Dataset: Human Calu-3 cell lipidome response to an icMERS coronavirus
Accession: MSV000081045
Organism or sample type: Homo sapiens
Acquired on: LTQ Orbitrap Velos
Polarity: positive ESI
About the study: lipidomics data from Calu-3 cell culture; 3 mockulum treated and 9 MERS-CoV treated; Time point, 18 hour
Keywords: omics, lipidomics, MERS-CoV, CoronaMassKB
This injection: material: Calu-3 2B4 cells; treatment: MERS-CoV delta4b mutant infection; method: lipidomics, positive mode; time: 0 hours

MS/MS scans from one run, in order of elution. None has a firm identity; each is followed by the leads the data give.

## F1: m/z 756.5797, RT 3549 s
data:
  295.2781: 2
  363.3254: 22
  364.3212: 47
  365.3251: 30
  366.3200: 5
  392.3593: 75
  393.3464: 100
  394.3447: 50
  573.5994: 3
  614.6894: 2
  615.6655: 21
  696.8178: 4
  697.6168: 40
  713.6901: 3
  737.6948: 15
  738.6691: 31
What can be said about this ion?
Tentative composition C43H81NO7P+. What was isolated is the M+2 isotope of that ion.

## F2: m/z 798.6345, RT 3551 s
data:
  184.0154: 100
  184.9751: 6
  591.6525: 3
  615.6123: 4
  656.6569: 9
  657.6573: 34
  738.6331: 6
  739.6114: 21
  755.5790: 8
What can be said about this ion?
Likely the lipid PC O-38:3 (C46H88NO7P, [M+H]+). A better scan would help confirm this. Estimated probability 0.87.

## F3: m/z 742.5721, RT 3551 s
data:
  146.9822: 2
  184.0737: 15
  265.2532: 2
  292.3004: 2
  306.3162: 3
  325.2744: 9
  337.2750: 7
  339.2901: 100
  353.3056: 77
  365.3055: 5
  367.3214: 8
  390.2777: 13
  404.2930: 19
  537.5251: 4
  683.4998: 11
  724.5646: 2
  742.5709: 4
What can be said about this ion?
Mass differences fit C3H9N to 683.4998. Tentative composition C42H81NO7P+.
